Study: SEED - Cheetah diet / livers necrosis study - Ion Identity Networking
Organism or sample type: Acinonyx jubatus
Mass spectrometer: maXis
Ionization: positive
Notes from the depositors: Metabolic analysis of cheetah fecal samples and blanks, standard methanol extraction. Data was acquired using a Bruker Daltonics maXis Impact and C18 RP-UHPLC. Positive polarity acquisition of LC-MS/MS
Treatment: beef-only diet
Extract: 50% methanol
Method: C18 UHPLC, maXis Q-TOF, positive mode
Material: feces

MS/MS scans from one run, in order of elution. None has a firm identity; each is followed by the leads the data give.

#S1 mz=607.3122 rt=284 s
106.0644 2
124.0767 2
148.0760 36 C9H10NO+
166.0866 100 C9H12NO2+
167.0892 12
168.0928 3
180.1025 15 C10H14NO2+
210.0792 2
273.1624 18
274.1616 4
275.1690 2
291.1682 26
292.1713 6
299.1367 3
301.1541 5 C17H21N2O3+
303.1719 8
341.1523 2
357.1412 5 C14H21N4O7+
465.2104 2
482.2319 5 C31H32NO4+
484.2400 2
545.2148 2
Assignment: C33H43N4O7+; most likely C33H42N4O7 as [M+H]+. No structure assigned. Class: Tetrapyrroles and derivatives.

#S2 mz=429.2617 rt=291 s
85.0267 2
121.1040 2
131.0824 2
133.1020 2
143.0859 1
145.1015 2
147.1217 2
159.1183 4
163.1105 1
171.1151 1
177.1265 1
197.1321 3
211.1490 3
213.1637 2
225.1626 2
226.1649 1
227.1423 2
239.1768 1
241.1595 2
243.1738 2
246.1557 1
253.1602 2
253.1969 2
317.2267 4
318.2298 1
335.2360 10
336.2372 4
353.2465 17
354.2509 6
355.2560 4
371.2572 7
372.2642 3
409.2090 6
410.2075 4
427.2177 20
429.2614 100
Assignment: The ion is C24H38NaO5+.

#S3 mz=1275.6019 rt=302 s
109.0285 33 C6H5O2+
110.0305 2
127.0385 7 C6H7O3+
139.0394 4
141.0178 8 C6H5O4+
145.0490 1
149.1308 1
159.0298 4
163.0619 5
169.0499 100 C8H9O4+
170.0533 8
171.0574 2
177.1639 2
189.1634 1
203.1818 1
205.1608 1
211.0598 9 C10H11O5+
212.0644 1
219.1742 1
245.1917 1
263.2010 1
271.0825 16
272.0850 2
331.1029 45 C14H19O9+
332.1044 6
333.1065 2
381.3154 1
403.3383 2
421.3468 13 C30H45O+
422.3520 4
439.3583 16 C30H47O2+
440.3622 7
457.3699 9
458.3712 3
597.3779 2
615.3884 2
Assignment: Likely Soyasaponin Af, CC(=O)OCC1OC(OC2C(O)COC(OC3C(O)C(C)(C)CC4C5=CCC6C7(C)CCC(OC8OC(C(=O)O)C(O)C(O)C8OC8OC(CO)C(O)C(O)C8O)C(C)(CO)C7CCC6(C)C5(C)CCC43C)C2O)C(OC(C)=O)C(OC(C)=O)C1OC(C)=O or a close isomer (C61H94O28, [M+H]+). Class: Organooxygen compounds.
Chance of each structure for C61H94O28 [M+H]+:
- Soyasaponin Af, CC(=O)OCC1OC(OC2C(O)COC(OC3C(O)C(C)(C)CC4C5=CCC6C7(C)CCC(OC8OC(C(=O)O)C(O)C(O)C8OC8OC(CO)C(O)C(O)C8O)C(C)(CO)C7CCC6(C)C5(C)CCC43C)C2O)C(OC(C)=O)C(OC(C)=O)C1OC(C)=O 0.78
- something else 0.22

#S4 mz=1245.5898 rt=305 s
97.0280 2
109.0292 27 C6H5O2+
110.0322 4
127.0391 8 C6H7O3+
128.0440 2
133.0505 2
139.0389 2
141.0172 2
149.1340 2
169.0500 100 C8H9O4+
170.0520 12
189.1643 3
201.1637 2
203.1826 2
207.1714 2
211.0609 10 C10H11O5+
233.1880 2
271.0811 13 C12H15O7+
291.2401 2
331.1028 44 C14H19O9+
332.1063 7
403.3365 2
409.3462 3
421.3472 13 C30H45O+
422.3495 4
423.3503 2
439.3567 14 C30H47O2+
440.3544 2
457.3699 12
458.3654 3
597.3832 2
615.3877 3
Assignment: Tentatively Soyasaponin Ah, CC(=O)OCC1OC(OC2C(O)COC(OC3C(O)C(C)(C)CC4C5=CCC6C7(C)CCC(OC8OC(C(=O)O)C(O)C(O)C8OC8OCC(O)C(O)C8O)C(C)(CO)C7CCC6(C)C5(C)CCC43C)C2O)C(OC(C)=O)C(OC(C)=O)C1OC(C)=O or a related isomer (C60H92O27, [M+H]+). Class: Prenol lipids.
Chance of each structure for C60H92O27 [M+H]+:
- Soyasaponin Ah, CC(=O)OCC1OC(OC2C(O)COC(OC3C(O)C(C)(C)CC4C5=CCC6C7(C)CCC(OC8OC(C(=O)O)C(O)C(O)C8OC8OCC(O)C(O)C8O)C(C)(CO)C7CCC6(C)C5(C)CCC43C)C2O)C(OC(C)=O)C(OC(C)=O)C1OC(C)=O 0.69
- something else 0.31

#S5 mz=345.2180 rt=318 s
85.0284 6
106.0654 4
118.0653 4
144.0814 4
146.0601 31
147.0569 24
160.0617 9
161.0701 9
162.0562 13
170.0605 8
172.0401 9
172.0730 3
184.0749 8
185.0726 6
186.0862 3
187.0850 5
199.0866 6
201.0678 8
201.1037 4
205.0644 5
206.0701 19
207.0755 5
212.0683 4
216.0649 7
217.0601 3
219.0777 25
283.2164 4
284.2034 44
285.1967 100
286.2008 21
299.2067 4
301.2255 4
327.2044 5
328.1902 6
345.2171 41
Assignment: Precursor loses C2H4O2 to 285.1967. Low-mass fragments fit 85.0284 C4H5O2+.

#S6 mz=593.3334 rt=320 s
99.9876 1
124.0749 7 C7H10NO+
148.0051 2
164.0710 2
180.1022 100 C10H14NO2+
181.1050 12
182.1087 1
303.1698 60 C17H23N2O3+
304.1725 12
305.1744 1
343.1674 13 C22H21N3O+•
344.1715 8
345.1769 2
468.2529 9 C31H34NO3+
469.2533 4
476.3485 1
Assignment: Tentatively Urobilinogen, CCC1=C(C)C(Cc2[nH]c(Cc3[nH]c(CC4NC(=O)C(C)=C4CC)c(C)c3CCC(=O)O)c(CCC(=O)O)c2C)NC1=O (C33H44N4O6, [M+H]+).
Chance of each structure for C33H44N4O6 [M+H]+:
- Urobilinogen, CCC1=C(C)C(Cc2[nH]c(Cc3[nH]c(CC4NC(=O)C(C)=C4CC)c(C)c3CCC(=O)O)c(CCC(=O)O)c2C)NC1=O 0.65
- CCC1=C(C)C(Cc2[nH]c(Cc3[nH]c(CC4NC(=O)C(CC)=C4C)c(C)c3CCC(=O)O)c(CCC(=O)O)c2C)NC1=O 0.06
- something else 0.29

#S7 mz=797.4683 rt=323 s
109.1005 11 C8H13+
141.0184 50 C6H5O4+
145.0506 8
159.0284 17 C6H7O5+
161.1328 7 C12H17+
163.0614 27
163.1500 9
175.1499 8
177.0397 9 C6H9O6+
177.1629 8 C13H21+
189.1653 17
191.1816 10
193.1596 7 C13H21O+
195.1721 9
201.1647 11 C15H21+
203.1795 36 C15H23+
205.1585 7 C14H21O+
207.1737 7 C14H23O+
215.1781 14
217.1952 21 C16H25+
219.1745 11 C15H23O+
221.1901 10 C15H25O+
229.1931 7
233.1908 12 C16H25O+
247.2102 10
315.2688 6 C22H35O+
321.0836 7
405.3526 25 C30H45+
406.3562 9
423.3633 100 C30H47O+
424.3680 40
425.3728 8
441.3728 96 C30H49O2+
442.3777 32
599.4001 13 C29H59O12+
600.3969 9
Assignment: Tentatively Soyasaponin III, CC1(C)CC(O)C2(C)CCC3(C)C(=CCC4C5(C)CCC(OC6OC(C(=O)O)C(O)C(O)C6OC6OC(CO)C(O)C(O)C6O)C(C)(CO)C5CCC43C)C2C1 or a related isomer (C42H68O14, [M+H]+).
Chance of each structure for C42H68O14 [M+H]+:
- Soyasaponin III, CC1(C)CC(O)C2(C)CCC3(C)C(=CCC4C5(C)CCC(OC6OC(C(=O)O)C(O)C(O)C6OC6OC(CO)C(O)C(O)C6O)C(C)(CO)C5CCC43C)C2C1 0.69
- CC1(C)CC2C3=CCC4C5(C)CCC(OC6OC(C(=O)O)C(O)C(O)C6OC6OC(CO)C(O)C(O)C6O)C(C)(CO)C5CCC4(C)C3(C)CCC2(C)CC1O 0.07
- something else 0.24

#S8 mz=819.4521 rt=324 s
361.0716 14 C21H13O6+
431.2511 5
431.2794 5 C26H39O5+
465.2528 5
622.0206 4
819.4517 100 precursor
Assignment: C42H68NaO14+; most likely C42H68O14 as [M+Na]+. No structure assigned. A better scan would help confirm this.
Chance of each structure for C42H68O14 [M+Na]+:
- Soyasaponin III, CC1(C)CC(O)C2(C)CCC3(C)C(=CCC4C5(C)CCC(OC6OC(C(=O)O)C(O)C(O)C6OC6OC(CO)C(O)C(O)C6O)C(C)(CO)C5CCC43C)C2C1 0.42
- CC1(C)CC2C3=CCC4C5(C)CCC(OC6OC(C(=O)O)C(O)C(O)C6OC6OC(CO)C(O)C(O)C6O)C(C)(CO)C5CCC4(C)C3(C)CCC2(C)CC1O 0.09
- something else 0.49

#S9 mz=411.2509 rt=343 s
85.0291 9 C4H5O2+
93.0690 2 C7H9+
107.0858 3 C8H11+
109.1013 4 C8H13+
117.0711 3
119.0855 6 C9H11+
137.0956 3 C9H13O+
145.1010 2 C11H13+
147.1155 4
155.0831 3
159.1146 2
173.1342 3
191.1807 3
197.1339 4
225.1662 3
249.1889 3
251.1792 3 C19H23+
253.2132 3 C14H30NaO2+
395.2950 9
409.2126 2
411.2520 100 precursor
Assignment: Ion formula probably C24H36NaO4+.

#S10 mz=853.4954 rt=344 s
109.0286 28 C6H5O2+
110.0317 2
127.0396 33 C6H7O3+
128.0423 4
135.1176 3
139.0382 3
145.0503 2
161.1337 2
169.0501 43 C8H9O4+
170.0535 4
175.1492 3
187.0604 45 C8H11O5+
188.0636 5
189.1672 2
191.1791 2
201.1640 2
203.1821 2
205.0661 2
223.0622 2
229.0717 12 C10H13O6+
241.0721 2
247.0811 51 C10H15O7+
248.0842 6
361.1150 2
409.3463 2
411.3605 2
421.3456 13 C30H45O+
422.3479 2
437.1938 100
438.1951 21
439.1985 5
439.3573 20 C30H47O2+
440.3606 8
457.3669 15 C30H49O3+
458.3719 4
703.4407 2
Assignment: C45H73O15+; most likely C45H72O15 as [M+H]+. No structure assigned.

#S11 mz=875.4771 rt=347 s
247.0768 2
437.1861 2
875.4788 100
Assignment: Ion formula probably C45H72NaO15+. A better scan would help confirm this.

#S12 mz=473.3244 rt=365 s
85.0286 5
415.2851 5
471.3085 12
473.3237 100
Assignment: The ion is C27H46NaO5+. A better scan would help confirm this.

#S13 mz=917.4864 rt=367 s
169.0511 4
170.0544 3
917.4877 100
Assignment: Ion formula probably C47H74NaO16+. A better scan would help confirm this.

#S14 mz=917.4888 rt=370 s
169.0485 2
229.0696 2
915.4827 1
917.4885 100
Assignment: Ion formula probably C47H74NaO16+. A better scan would help confirm this.

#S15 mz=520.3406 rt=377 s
104.1085 18
125.0008 7 C2H6O4P+
184.0731 100 C5H15NO4P+
185.0725 9
258.1107 5 C8H21NO6P+
517.3474 13
518.3584 7
520.3340 16 precursor
Assignment: C26H51NO7P+; most likely C26H50NO7P as [M+H]+. No structure assigned.

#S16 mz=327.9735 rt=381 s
86.9991 6 C4H4Cl+
112.9976 5
116.9902 14 C5H3ClF+
128.9956 8
140.9968 11
142.0056 48 C6H5ClNO+
144.0051 8 C6HF3N+
160.9770 6
162.9745 4
264.9850 25 C8H4ClF6O+ loss of CH2ClN
266.9701 5
291.9934 31
293.0032 18 C9H6ClF6NO+•
293.9929 9
295.0008 5
327.9731 100 precursor
Assignment: C9H6Cl2F6NO+; most likely C9H5Cl2F6NO as [M+H]+. No structure assigned.
Chance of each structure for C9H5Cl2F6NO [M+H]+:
- 2,5-dichloro-4-(1,1,2,3,3,3-hexafluoropropoxy)aniline, Nc1cc(Cl)c(OC(F)(F)C(F)C(F)(F)F)cc1Cl 0.48
- Nc1c(Cl)cc(OC(F)(F)C(F)C(F)(F)F)cc1Cl (in silico) 0.03
- something else 0.49
